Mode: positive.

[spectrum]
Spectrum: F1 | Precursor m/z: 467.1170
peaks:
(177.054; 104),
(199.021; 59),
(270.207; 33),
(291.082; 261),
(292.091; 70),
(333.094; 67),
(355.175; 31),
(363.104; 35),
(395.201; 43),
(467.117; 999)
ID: Composition C19H24NaO12+; not identified further. A better scan would help confirm this. Observed at 3.5 min.

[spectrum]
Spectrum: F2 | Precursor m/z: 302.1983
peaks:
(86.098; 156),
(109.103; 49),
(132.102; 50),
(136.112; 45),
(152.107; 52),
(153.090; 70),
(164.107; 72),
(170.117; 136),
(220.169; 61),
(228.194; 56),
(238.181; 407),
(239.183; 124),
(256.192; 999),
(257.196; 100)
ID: Ion C15H28NO5+, likely [M+H]+ of C15H27NO5; structure open. Class: Carboxylic acids and derivatives. A better scan would help confirm this. Confidence 0.88. Observed at 3.5 min.

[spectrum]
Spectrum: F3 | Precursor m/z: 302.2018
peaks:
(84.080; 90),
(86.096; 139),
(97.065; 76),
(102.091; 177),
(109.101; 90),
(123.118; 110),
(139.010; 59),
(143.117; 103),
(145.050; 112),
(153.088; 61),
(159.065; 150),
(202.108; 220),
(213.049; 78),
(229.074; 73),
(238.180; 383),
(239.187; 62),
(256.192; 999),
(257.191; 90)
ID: Small ions: 123.118 C9H15+, 86.096 C5H12N+. No formula scored well. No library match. Observed at 3.5 min.

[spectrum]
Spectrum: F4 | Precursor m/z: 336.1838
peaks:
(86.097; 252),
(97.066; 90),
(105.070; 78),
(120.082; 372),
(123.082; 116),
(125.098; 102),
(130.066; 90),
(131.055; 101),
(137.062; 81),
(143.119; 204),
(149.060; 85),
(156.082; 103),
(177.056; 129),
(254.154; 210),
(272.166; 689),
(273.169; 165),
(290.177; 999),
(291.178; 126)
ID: Peaks explained: 290.177 C17H24NO3+, 272.166 C17H22NO2+, 120.082 C8H10N+. Ion C18H26NO5+, likely [M+H]+ of C18H25NO5; structure open. Confidence 0.90. Observed at 3.8 min.

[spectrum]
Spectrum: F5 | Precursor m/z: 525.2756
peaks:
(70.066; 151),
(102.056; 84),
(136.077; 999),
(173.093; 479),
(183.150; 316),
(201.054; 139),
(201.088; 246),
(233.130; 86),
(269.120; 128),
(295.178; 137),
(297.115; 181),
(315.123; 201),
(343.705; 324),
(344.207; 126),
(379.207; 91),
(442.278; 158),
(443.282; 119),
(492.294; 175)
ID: Small ions: 173.093 C7H13N2O3+, 102.056 C4H8NO2+, 70.066 C4H8N+. Commonly read as 70.066 (proline immonium), though other structures fit. No formula scored well. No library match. Observed at 4.0 min.

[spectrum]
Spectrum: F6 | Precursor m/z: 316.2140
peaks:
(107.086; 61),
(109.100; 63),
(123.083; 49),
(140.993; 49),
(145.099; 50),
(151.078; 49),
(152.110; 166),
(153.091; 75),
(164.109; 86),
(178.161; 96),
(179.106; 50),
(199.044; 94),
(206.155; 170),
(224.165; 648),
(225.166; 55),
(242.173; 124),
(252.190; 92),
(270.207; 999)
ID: Candidate ion formulas, none certain: C16H30NO5+ 0.89. The first would be C16H29NO5 as [M+H]+. If C16H30NO5+: assigned ions: 270.207 C15H28NO3+, 224.165 C13H22NO2+, 206.155 C13H20NO+. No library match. Observed at 4.2 min.

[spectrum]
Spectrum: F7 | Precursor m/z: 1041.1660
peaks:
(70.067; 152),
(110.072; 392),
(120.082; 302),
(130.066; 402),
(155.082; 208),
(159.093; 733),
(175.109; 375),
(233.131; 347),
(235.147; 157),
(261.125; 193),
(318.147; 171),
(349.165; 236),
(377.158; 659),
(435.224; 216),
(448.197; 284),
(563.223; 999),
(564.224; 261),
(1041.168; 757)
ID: Small ions: 159.093 C10H11N2+, 130.066 C9H8N+, 110.072 C5H8N3+. Commonly read as 159.093 (tryptophan immonium), 130.066 (indole methylene), 110.072 (histidine immonium), though other structures fit. No formula scored well. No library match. Observed at 4.5 min.

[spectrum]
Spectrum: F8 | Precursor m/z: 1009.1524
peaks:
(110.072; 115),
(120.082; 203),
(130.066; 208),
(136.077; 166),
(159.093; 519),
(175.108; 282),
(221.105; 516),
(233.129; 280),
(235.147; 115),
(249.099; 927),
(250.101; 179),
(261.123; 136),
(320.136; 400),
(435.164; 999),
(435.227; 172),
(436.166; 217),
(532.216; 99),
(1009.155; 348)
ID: Small ions: 159.093 C10H11N2+, 130.066 C9H8N+, 120.082 C8H10N+. Commonly read as 159.093 (tryptophan immonium), 130.066 (indole methylene), 120.082 (phenylalanine immonium), though other structures fit. No formula scored well. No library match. Observed at 4.5 min.

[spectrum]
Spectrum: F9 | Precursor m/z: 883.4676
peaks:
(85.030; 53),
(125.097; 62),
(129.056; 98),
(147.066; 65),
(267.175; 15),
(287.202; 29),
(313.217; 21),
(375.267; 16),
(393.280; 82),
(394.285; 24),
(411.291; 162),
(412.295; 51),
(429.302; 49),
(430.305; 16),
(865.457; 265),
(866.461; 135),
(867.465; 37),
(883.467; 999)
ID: Losses from the precursor: H2O to 865.457. Small ions: 85.030 C4H5O2+. No formula scored well. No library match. Observed at 4.5 min.

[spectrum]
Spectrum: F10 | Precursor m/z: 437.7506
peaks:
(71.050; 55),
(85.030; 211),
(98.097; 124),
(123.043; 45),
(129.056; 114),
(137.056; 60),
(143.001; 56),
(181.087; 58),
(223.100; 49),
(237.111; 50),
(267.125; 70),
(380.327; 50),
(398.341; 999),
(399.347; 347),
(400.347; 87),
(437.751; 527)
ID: Small ions: 129.056 C6H9O3+, 98.097 C6H12N+, 71.050 C4H7O+. No formula scored well. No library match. Observed at 4.6 min.

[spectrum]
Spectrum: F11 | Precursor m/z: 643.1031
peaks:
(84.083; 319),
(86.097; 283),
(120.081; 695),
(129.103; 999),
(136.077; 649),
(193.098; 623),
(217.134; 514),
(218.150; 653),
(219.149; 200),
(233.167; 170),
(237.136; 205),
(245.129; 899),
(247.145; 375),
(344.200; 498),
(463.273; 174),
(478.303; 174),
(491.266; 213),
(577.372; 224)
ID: Small ions: 129.103 C6H13N2O+, 120.081 C8H10N+, 86.097 C5H12N+. Commonly read as 120.081 (phenylalanine immonium), 86.097 (leucine or isoleucine immonium), though other structures fit. Candidate ion formulas, none certain: C15H29N6O18P2+ 0.08. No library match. Observed at 4.8 min.

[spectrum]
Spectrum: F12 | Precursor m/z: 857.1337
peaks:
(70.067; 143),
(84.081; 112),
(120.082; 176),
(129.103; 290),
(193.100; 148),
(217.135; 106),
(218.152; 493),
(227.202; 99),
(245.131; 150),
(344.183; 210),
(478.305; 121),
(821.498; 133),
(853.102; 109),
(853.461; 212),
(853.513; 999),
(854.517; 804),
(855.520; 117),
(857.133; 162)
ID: Small ions: 120.082 C8H10N+, 84.081 C5H10N+. Commonly read as 120.082 (phenylalanine immonium), though other structures fit. No formula scored well. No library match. Observed at 4.8 min.

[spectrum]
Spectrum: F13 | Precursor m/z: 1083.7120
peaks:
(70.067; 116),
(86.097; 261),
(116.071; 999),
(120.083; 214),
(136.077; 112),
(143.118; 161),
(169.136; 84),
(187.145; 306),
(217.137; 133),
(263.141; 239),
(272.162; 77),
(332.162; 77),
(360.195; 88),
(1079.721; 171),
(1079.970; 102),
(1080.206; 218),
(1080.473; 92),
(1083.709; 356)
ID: Small ions: 136.077 C8H10NO+, 116.071 C5H10NO2+, 86.097 C5H12N+. Commonly read as 86.097 (leucine or isoleucine immonium), though other structures fit. No formula scored well. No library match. Observed at 4.9 min.

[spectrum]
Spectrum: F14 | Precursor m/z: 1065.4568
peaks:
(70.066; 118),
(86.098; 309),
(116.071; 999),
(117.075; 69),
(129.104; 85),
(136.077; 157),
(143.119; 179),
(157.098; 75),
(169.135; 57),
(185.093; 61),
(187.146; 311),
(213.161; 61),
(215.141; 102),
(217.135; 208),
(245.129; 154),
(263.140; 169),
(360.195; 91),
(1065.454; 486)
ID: Small ions: 116.071 C5H10NO2+, 86.098 C5H12N+, 70.066 C4H8N+. Commonly read as 86.098 (leucine or isoleucine immonium), though other structures fit. No formula scored well. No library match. Observed at 5.0 min.

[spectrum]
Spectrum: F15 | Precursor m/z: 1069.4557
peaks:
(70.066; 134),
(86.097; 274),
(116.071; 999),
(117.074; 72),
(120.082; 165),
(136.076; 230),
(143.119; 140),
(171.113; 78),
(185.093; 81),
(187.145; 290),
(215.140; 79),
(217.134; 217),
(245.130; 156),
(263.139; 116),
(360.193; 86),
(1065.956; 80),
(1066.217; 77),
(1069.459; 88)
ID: Small ions: 120.082 C8H10N+, 116.071 C5H10NO2+, 86.097 C5H12N+. Commonly read as 120.082 (phenylalanine immonium), 86.097 (leucine or isoleucine immonium), though other structures fit. No formula scored well. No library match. Observed at 5.0 min.

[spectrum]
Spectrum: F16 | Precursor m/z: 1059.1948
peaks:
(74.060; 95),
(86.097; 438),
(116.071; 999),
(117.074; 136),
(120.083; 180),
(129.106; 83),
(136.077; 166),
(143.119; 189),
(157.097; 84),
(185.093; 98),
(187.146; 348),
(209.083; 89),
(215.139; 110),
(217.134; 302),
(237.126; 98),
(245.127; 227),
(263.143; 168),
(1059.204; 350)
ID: Small ions: 143.119 C7H15N2O+, 116.071 C5H10NO2+, 86.097 C5H12N+. Commonly read as 86.097 (leucine or isoleucine immonium), though other structures fit. No formula scored well. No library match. Observed at 5.1 min.

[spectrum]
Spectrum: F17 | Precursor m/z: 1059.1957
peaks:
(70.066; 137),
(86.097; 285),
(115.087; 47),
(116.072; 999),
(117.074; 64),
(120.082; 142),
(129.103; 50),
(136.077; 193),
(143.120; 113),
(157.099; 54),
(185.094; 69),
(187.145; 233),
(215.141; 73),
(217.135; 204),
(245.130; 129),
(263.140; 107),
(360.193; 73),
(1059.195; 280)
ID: Small ions: 120.082 C8H10N+, 116.072 C5H10NO2+, 86.097 C5H12N+. Commonly read as 86.097 (leucine or isoleucine immonium), though other structures fit. No formula scored well. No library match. Observed at 5.1 min.

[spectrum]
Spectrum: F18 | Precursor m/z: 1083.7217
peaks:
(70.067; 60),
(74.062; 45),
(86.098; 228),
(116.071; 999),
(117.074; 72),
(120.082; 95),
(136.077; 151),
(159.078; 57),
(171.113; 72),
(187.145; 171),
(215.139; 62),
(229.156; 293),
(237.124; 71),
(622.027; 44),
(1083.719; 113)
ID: Small ions: 136.077 C8H10NO+, 116.071 C5H10NO2+, 86.098 C5H12N+. Commonly read as 136.077 (tyrosine immonium), 86.098 (leucine or isoleucine immonium), though other structures fit. No formula scored well. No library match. Observed at 5.1 min.

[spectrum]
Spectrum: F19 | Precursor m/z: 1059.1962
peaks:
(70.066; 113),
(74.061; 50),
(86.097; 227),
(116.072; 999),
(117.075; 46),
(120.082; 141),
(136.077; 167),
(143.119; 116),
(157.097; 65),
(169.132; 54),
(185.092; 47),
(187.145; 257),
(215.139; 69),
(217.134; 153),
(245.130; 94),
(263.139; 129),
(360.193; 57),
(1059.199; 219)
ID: Small ions: 136.077 C8H10NO+, 116.072 C5H10NO2+, 86.097 C5H12N+. Commonly read as 136.077 (tyrosine immonium), 86.097 (leucine or isoleucine immonium), though other structures fit. No formula scored well. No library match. Observed at 5.1 min.

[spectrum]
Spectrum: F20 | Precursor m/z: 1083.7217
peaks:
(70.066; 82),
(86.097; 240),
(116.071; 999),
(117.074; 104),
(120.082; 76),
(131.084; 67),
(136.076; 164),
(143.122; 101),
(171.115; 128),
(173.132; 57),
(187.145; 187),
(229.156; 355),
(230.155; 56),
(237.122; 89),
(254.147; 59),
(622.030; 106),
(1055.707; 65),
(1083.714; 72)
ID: Small ions: 116.071 C5H10NO2+, 86.097 C5H12N+, 70.066 C4H8N+. Commonly read as 86.097 (leucine or isoleucine immonium), though other structures fit. No formula scored well. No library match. Observed at 5.1 min.

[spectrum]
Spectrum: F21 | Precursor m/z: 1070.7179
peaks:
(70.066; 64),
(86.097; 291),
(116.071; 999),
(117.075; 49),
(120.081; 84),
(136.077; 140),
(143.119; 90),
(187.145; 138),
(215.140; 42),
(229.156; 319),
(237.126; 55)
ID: Small ions: 143.119 C7H15N2O+, 116.071 C5H10NO2+, 86.097 C5H12N+. Commonly read as 86.097 (leucine or isoleucine immonium), though other structures fit. No formula scored well. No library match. Observed at 5.3 min.

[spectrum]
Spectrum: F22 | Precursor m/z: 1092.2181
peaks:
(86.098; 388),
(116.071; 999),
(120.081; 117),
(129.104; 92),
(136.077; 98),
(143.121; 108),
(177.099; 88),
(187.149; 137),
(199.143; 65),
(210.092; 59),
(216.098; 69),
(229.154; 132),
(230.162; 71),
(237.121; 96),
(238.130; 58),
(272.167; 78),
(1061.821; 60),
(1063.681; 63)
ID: Small ions: 120.081 C8H10N+, 116.071 C5H10NO2+, 86.098 C5H12N+. Commonly read as 86.098 (leucine or isoleucine immonium), though other structures fit. No formula scored well. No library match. Observed at 5.3 min.

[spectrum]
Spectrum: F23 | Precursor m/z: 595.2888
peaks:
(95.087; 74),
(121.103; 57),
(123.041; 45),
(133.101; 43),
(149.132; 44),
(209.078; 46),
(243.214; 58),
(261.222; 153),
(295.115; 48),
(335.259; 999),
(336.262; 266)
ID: Fragments: 335.259 C21H35O3+, 261.222 C18H29O+, 243.214 C18H27+, 95.087 C7H11+. Probably LPI 18:3, C27H47O12P, as [M+H]+. Confidence 0.73. Observed at 5.5 min.

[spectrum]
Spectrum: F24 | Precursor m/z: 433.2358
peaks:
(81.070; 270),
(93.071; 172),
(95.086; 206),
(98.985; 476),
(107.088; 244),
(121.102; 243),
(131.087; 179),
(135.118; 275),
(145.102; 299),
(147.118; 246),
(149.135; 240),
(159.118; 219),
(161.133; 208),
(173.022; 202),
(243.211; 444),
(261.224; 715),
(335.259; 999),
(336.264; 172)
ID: Losses from the precursor: H3PO4 to 335.259. Fragments: 261.224 C18H29O+, 145.102 C11H13+, 135.118 C10H15+, 98.985 H4O4P+. Composition C21H38O7P+; not identified further. Confidence 1.00. Observed at 5.8 min.

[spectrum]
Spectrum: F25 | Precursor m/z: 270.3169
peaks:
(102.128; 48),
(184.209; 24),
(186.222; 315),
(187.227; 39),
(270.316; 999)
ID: Composition C18H40N+; not identified further. A better scan would help confirm this. Confidence 0.96. Observed at 6.7 min.

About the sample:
Organism listed for the study: Homo sapiens
Instrument: maXis
Study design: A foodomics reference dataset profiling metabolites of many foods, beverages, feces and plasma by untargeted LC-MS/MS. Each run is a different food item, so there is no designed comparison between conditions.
Material: potatoes
Method: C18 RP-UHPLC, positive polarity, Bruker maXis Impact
Extract: ethanol
Data set: CIAO C18-LC-MS/MS Positive Polarity
